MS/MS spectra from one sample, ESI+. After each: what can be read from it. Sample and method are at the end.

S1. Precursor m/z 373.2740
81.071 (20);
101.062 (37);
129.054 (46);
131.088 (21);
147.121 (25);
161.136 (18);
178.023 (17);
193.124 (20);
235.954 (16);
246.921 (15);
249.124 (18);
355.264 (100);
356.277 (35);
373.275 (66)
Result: Peaks explained: 355.264 C24H35O2+, 193.124 C12H17O2+, 81.071 C6H9+. Ion formula C24H37O3+; adduct and structure open. Some main peaks are unassigned, so the spectrum may be mixed. Retention time: 6.4 min.

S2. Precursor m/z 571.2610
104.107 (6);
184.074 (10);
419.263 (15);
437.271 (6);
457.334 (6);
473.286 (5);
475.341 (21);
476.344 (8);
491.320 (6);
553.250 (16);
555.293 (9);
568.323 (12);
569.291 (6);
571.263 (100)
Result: Precursor loses H3PO4 to 473.286. Low-mass fragments fit 104.107 C5H14NO+. Commonly read as 104.107 (choline), though other structures fit. Retention time: 6.4 min.

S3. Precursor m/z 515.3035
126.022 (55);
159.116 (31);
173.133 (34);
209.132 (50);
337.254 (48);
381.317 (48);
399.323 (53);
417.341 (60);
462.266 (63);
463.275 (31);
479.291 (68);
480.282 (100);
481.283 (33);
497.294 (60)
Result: Precursor loses H2O to 497.294. Assigned ions: 497.294 C27H45O6S+, 417.341 C27H45O3+, 337.254 C24H33O+, 173.133 C13H17+. Ion formula C27H47O7S+; adduct and structure open. Retention time: 6.5 min.

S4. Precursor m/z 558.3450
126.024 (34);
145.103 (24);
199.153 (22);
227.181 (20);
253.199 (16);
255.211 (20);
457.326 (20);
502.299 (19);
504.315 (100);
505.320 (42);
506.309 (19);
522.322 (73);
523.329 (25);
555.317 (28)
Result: Precursor loses 3 H2O to 504.315. Fragments: 199.153 C12H23S+, 145.103 C11H13+. Tentative composition C29H52NO7S+. Class: Steroids and steroid derivatives. (p = 0.54). Retention time: 6.5 min.
Structure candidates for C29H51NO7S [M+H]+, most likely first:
- 0.30 CC(CCCC(C)C1CCC2C3C(O)CC4CC(O)CCC4(C)C3CC(O)C12C)C(=O)NCCS(=O)(=O)O
- 0.03 CC(CCC(=O)N(CCS(=O)(=O)O)C(C)C)C1CCC2C3C(O)CC4CC(O)CCC4(C)C3CC(O)C12C
- 0.67 something else

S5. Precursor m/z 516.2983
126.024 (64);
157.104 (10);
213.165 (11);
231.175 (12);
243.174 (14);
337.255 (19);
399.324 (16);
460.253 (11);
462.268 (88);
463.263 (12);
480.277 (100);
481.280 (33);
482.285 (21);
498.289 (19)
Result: Precursor loses H2O to 498.289, 3 H2O to 462.268. Fragment formulas: 498.289 C26H44NO6S+, 462.268 C26H40NO4S+, 337.255 C24H33O+, 231.175 C16H23O+. C26H46NO7S+; most likely C26H45NO7S as [M+H]+. No structure assigned. Retention time: 6.5 min.

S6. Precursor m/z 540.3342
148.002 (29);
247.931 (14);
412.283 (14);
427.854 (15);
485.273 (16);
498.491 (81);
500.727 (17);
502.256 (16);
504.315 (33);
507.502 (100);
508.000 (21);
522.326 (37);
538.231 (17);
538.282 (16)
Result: Precursor loses H2O to 522.326, 2 H2O to 504.315. Tentative composition C29H50NO6S+. A better scan would help confirm this. Some main peaks are unassigned, so the spectrum may be mixed. Retention time: 6.6 min.

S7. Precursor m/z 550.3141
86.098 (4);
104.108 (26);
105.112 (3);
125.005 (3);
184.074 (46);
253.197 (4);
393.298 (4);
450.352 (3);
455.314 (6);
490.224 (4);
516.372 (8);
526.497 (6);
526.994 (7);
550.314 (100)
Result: Assigned ions: 184.074 C5H15NO4P+, 104.108 C5H14NO+. A weak lead: PC 18:1;O2, C26H50NO10P, [M+H-H2O]+. (p = 0.58). Retention time: 6.6 min.

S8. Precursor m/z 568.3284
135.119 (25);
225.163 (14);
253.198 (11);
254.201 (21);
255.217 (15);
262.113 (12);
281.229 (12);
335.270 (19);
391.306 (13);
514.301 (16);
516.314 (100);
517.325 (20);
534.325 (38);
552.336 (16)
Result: Precursor loses 3 H2O to 514.301. Retention time: 6.6 min.

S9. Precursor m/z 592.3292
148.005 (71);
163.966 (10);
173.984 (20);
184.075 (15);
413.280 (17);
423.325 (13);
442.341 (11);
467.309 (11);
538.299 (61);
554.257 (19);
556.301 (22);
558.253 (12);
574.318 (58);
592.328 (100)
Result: Precursor loses 3 H2O to 538.299. C30H51NNaO7S+; most likely C30H51NO7S as [M+Na]+. No structure assigned. Class: Steroids and steroid derivatives. (p = 0.79). Retention time: 6.6 min.

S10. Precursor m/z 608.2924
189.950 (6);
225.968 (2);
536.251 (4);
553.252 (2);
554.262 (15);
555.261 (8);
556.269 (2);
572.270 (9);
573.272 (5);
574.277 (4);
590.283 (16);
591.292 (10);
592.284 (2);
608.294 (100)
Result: Precursor loses H2O to 590.283, 3 H2O to 554.262. Retention time: 6.6 min.

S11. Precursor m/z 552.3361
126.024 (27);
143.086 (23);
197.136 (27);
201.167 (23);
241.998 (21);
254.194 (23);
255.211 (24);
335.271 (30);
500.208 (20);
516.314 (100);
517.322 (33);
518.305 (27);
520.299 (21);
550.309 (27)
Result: Tentative composition C30H50NO6S+. Another ion of the same compound would help confirm this. Retention time: 6.6 min.

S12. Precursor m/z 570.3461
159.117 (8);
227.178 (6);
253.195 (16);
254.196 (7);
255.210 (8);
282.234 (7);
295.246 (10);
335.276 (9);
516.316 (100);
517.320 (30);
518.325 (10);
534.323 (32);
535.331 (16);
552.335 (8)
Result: Precursor loses 3 H2O to 516.316. Fragments: 516.316 C30H46NO4S+, 253.195 C19H25+. C30H52NO7S+; most likely C30H51NO7S as [M+H]+. No structure assigned. Class: Steroids and steroid derivatives. (p = 0.75). Retention time: 6.7 min.

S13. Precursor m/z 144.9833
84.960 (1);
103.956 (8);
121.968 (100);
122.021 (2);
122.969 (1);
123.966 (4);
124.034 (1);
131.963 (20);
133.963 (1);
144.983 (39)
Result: Probably not a sample metabolite as such: chromium adduct ion, CrC2H7NO3+. A better scan would help confirm this. (p = 0.72). Retention time: 6.7 min.

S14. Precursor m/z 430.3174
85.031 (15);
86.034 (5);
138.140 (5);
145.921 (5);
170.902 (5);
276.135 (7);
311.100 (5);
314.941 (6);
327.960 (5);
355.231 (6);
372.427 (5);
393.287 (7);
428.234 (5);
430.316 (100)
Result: Tentative composition C23H44NO6+. A better scan would help confirm this. Retention time: 6.7 min.

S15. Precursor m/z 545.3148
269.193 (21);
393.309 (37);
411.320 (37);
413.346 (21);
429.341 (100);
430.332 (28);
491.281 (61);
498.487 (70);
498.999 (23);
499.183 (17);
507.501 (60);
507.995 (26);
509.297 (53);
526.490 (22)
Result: Precursor loses 2 H2O to 509.297. Fragments: 509.297 C28H45O6S+, 429.341 C25H49O3S+. Tentative composition C28H49O8S+. Some main peaks are unassigned, so the spectrum may be mixed. Retention time: 6.7 min.

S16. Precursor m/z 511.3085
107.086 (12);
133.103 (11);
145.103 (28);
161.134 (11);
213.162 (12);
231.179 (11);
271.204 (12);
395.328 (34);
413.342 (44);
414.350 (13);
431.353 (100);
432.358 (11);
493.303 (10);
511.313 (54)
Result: Precursor loses SO3 to 431.353. Assigned ions: 431.353 C28H47O3+, 413.342 C28H45O2+. C28H47O6S+; most likely C28H50O8S as [M+H-2H2O]+. No structure assigned. Class: Steroids and steroid derivatives. (p = 0.76). Retention time: 6.7 min.
Structure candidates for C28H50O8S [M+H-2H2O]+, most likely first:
- 0.11 CC(CCC(C)C(C)(O)COS(=O)(=O)O)C1CCC2C3C(O)CC4CC(O)CCC4(C)C3CC(O)C12C (in silico)
- 0.89 something else

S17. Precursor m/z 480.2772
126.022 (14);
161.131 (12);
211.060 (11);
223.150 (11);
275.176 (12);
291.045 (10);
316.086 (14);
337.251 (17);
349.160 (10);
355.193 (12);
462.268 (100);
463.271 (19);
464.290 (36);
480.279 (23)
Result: Precursor loses H2O to 462.268. Ion formula C26H42NO5S+; adduct and structure open. A better scan would help confirm this. (p = 0.96). Retention time: 6.7 min.

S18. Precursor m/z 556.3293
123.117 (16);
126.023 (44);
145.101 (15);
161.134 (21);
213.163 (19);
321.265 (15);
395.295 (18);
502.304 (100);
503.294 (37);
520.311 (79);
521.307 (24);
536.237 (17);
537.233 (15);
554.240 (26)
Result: Precursor loses 2 H2O to 520.311. Assigned ions: 520.311 C29H46NO5S+, 502.304 C29H44NO4S+, 161.134 C12H17+, 126.023 C2H8NO3S+. Tentative composition C29H50NO7S+. Class: Steroids and steroid derivatives. (p = 0.82). Retention time: 6.7 min.

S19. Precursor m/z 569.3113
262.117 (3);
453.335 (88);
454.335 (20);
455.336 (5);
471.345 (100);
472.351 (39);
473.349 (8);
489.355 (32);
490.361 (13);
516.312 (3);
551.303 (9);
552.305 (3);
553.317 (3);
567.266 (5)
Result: Precursor loses SO3 to 489.355. Peaks explained: 551.303 C28H48NaO7S+, 471.345 C28H48NaO4+. C28H50NaO8S+; most likely C28H50O8S as [M+Na]+. No structure assigned. Retention time: 6.7 min.

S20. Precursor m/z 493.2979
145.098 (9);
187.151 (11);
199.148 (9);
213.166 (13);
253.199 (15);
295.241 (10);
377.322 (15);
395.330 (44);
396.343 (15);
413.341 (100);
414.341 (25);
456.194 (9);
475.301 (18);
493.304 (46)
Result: Tentative composition C28H45O5S+. May be an in-source fragment. Retention time: 6.7 min.

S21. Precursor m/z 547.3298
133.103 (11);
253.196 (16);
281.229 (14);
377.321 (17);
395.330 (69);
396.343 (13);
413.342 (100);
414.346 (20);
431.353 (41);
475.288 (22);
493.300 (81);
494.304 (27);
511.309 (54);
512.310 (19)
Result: Precursor loses 3 H2O to 493.300. Fragments: 511.309 C28H47O6S+, 493.300 C28H45O5S+, 475.288 C28H43O4S+, 281.229 C21H29+, 253.196 C19H25+, 133.103 C10H13+. C28H51O8S+; most likely C28H50O8S as [M+H]+. No structure assigned. Retention time: 6.8 min.

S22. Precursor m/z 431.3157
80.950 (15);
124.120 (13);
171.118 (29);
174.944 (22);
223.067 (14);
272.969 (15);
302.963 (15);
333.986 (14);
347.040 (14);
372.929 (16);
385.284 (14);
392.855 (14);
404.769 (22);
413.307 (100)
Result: Precursor loses H2O to 413.307. Fragments: 413.307 C27H41O3+, 171.118 C13H15+. Tentative composition C27H43O4+. Some main peaks are unassigned, so the spectrum may be mixed. Retention time: 6.8 min.

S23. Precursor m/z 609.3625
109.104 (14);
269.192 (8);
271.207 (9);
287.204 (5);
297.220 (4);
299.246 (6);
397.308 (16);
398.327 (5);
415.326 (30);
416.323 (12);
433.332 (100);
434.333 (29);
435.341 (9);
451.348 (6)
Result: Precursor loses C6H8O6 to 433.332. Tentative composition C33H53O10+. A better scan would help confirm this. Retention time: 6.9 min.

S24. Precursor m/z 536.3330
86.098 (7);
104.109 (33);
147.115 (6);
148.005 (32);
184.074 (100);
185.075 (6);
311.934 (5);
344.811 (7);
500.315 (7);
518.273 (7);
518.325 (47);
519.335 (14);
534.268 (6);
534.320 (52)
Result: Precursor loses H2O to 518.325. C26H51NO8P+; most likely C26H50NO8P as [M+H]+. No structure assigned. A better scan would help confirm this. (p = 0.70). Retention time: 6.9 min.

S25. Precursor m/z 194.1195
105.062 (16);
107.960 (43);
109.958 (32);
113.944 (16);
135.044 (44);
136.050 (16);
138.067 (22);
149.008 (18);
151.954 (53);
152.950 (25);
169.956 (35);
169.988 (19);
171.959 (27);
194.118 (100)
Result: Unknown. Retention time: 6.9 min.

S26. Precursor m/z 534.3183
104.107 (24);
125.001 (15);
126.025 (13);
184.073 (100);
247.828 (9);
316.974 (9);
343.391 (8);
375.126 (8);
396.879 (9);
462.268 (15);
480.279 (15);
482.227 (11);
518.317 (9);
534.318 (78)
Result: Low-mass fragments fit 104.107 C5H14NO+. Commonly read as 104.107 (choline), though other structures fit. Retention time: 6.9 min.

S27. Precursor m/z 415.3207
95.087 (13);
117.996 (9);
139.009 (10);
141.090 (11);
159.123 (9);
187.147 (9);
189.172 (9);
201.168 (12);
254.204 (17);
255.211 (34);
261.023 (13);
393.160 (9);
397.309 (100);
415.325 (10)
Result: Fragments: 255.211 C19H27+, 95.087 C7H11+. Ion formula C27H43O3+; adduct and structure open. Retention time: 6.9 min.

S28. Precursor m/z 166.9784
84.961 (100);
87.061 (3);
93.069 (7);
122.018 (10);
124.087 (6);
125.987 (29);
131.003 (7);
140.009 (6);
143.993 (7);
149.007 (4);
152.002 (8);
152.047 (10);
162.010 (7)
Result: Probably not a sample metabolite as such: iron adduct ion, FeC6H7O2+. (p = 0.90). Retention time: 6.9 min.

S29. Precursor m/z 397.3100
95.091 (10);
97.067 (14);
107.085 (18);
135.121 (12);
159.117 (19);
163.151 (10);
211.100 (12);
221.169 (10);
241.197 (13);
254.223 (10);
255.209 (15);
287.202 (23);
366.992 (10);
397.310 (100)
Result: Main product ions: 287.202 C19H27O2+, 241.197 C18H25+, 107.085 C8H11+. Tentative composition C27H41O2+. Retention time: 6.9 min.

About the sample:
Organism: Mus musculus
Acquired on: maXis 4G
Preparation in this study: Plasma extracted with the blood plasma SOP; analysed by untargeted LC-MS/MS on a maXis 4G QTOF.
This injection: group: germ-free mouse
Title: Nobel twin study blood plasma
